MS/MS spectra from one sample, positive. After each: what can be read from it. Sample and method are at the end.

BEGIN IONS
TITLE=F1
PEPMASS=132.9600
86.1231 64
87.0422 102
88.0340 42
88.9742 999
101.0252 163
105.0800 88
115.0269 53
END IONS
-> Reads as inorganic or metal-containing ion. This scan alone may not settle the call. Retention 0.2 min.

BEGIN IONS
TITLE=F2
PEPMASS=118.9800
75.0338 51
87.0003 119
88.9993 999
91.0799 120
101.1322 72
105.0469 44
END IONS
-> Reads as inorganic or metal-containing ion. This scan alone may not settle the call. Retention 0.4 min.

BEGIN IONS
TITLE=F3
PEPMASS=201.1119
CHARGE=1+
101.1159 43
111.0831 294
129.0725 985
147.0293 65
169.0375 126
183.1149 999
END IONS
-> Ion formula probably C10H17O4+. This scan alone may not settle the call. Some main peaks are unassigned, so the spectrum may be mixed. Retention 0.6 min.

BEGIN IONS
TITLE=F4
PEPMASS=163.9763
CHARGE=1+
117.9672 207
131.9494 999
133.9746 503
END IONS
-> Reads as inorganic or metal-containing ion. This scan alone may not settle the call. Retention 0.7 min.

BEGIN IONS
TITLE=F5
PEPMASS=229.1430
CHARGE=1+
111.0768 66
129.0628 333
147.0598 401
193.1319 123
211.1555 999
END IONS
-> Ion formula C12H21O4+; adduct and structure open. This scan alone may not settle the call. Some main peaks are unassigned, so the spectrum may be mixed. Retention 1.0 min.

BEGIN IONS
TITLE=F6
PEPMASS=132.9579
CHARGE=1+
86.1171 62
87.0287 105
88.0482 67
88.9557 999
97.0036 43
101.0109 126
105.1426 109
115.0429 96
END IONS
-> Reads as inorganic or metal-containing ion. This scan alone may not settle the call. Retention 1.1 min.

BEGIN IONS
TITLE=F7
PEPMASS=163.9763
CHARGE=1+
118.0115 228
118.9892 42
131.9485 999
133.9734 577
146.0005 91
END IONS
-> Reads as inorganic or metal-containing ion. This scan alone may not settle the call. Retention 1.5 min.

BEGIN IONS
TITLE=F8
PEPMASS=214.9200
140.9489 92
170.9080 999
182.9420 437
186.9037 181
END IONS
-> Reads as inorganic or metal-containing ion. This scan alone may not settle the call. Retention 1.6 min.

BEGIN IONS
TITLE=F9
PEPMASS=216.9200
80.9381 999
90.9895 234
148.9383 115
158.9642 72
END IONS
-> Reads as inorganic or metal-containing ion. This scan alone may not settle the call. Retention 1.8 min.

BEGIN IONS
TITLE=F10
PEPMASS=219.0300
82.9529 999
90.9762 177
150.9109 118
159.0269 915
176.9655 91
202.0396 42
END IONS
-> Reads as inorganic or metal-containing ion. This scan alone may not settle the call. Retention 1.8 min.

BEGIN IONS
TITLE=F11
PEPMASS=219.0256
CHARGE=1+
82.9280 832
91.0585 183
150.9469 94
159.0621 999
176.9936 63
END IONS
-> Reads as inorganic or metal-containing ion. This scan alone may not settle the call. Retention 1.8 min.

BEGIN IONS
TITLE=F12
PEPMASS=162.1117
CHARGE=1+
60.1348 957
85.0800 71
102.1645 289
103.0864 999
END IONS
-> Ion formula C7H16NO3+; adduct and structure open. This scan alone may not settle the call. Some main peaks are unassigned, so the spectrum may be mixed. Retention 1.9 min.

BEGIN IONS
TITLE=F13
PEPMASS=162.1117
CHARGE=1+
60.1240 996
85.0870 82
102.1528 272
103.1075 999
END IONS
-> Ion formula probably C7H16NO3+. This scan alone may not settle the call. Some main peaks are unassigned, so the spectrum may be mixed. Retention 1.9 min.

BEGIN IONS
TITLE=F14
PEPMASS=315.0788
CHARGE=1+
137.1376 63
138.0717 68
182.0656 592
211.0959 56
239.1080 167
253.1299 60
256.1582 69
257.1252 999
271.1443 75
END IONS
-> Ion formula probably C10H16N2NaO8+. This scan alone may not settle the call. Some main peaks are unassigned, so the spectrum may be mixed. Retention 1.9 min.

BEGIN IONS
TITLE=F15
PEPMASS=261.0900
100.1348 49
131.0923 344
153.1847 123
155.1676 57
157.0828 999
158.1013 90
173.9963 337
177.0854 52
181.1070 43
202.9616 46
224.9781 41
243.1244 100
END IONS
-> [M+Na]+ of C8H18N2O4S, probably 4-(2-Hydroxyethyl)-1-piperazineethanesulfonic acid, O=S(=O)(O)CCN1CCN(CCO)CC1. This scan alone may not settle the call. Retention 1.9 min.
Peak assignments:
  177.0854 C6H13N2O4+ (C2H5NaS lost)
  157.0828 C6H14NaO3+ (C2H4N2OS lost)
Ranked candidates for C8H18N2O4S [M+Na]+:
  84% 4-(2-Hydroxyethyl)-1-piperazineethanesulfonic acid, O=S(=O)(O)CCN1CCN(CCO)CC1
  16% not listed

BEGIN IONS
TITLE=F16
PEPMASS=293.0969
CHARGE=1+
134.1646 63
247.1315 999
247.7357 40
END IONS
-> Ion formula C10H17N2O8+; adduct and structure open. This scan alone may not settle the call. Some main peaks are unassigned, so the spectrum may be mixed. Retention 1.9 min.

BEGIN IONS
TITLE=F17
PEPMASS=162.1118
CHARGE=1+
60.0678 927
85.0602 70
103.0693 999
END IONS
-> Ion formula probably C7H16NO3+. This scan alone may not settle the call. Some main peaks are unassigned, so the spectrum may be mixed. Retention 2.0 min.

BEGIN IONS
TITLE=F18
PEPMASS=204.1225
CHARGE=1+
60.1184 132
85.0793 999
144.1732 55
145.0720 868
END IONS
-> Ion formula C9H18NO4+; adduct and structure open. This scan alone may not settle the call. Some main peaks are unassigned, so the spectrum may be mixed. Retention 2.0 min.

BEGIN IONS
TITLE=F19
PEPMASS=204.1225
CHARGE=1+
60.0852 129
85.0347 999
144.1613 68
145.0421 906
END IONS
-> Ion formula C9H18NO4+; adduct and structure open. This scan alone may not settle the call. Some main peaks are unassigned, so the spectrum may be mixed. Retention 2.0 min.

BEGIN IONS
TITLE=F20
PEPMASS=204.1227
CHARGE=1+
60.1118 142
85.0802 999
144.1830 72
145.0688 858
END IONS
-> Ion formula probably C9H18NO4+. This scan alone may not settle the call. Some main peaks are unassigned, so the spectrum may be mixed. Retention 2.7 min.

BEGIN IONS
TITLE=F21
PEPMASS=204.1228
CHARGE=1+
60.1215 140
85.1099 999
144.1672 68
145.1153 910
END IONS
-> Ion formula probably C9H18NO4+. This scan alone may not settle the call. Some main peaks are unassigned, so the spectrum may be mixed. Retention 2.7 min.

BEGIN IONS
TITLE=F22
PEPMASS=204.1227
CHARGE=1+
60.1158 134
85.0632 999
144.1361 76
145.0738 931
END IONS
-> Ion formula probably C9H18NO4+. This scan alone may not settle the call. Some main peaks are unassigned, so the spectrum may be mixed. Retention 2.8 min.

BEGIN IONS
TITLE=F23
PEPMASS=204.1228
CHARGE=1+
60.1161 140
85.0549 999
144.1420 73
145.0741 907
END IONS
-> Ion formula probably C9H18NO4+. This scan alone may not settle the call. Some main peaks are unassigned, so the spectrum may be mixed. Retention 2.8 min.

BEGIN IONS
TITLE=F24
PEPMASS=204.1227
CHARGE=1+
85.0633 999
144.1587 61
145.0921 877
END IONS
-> Ion formula probably C9H18NO4+. This scan alone may not settle the call. Retention 2.8 min.
Peak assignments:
  85.0633 C5H9O+ (C4H9NO3 lost)

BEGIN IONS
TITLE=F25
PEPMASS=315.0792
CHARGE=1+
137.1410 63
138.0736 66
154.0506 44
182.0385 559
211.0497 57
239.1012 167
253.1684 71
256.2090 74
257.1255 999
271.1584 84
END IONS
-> Ion formula probably C10H16N2NaO8+. Some main peaks are unassigned, so the spectrum may be mixed. Retention 3.2 min.

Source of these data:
Organism or sample type: Homo sapiens
Instrument: LTQ Orbitrap Velos (Thermo Scientific)
Sample: material: maternal plasma
Dataset: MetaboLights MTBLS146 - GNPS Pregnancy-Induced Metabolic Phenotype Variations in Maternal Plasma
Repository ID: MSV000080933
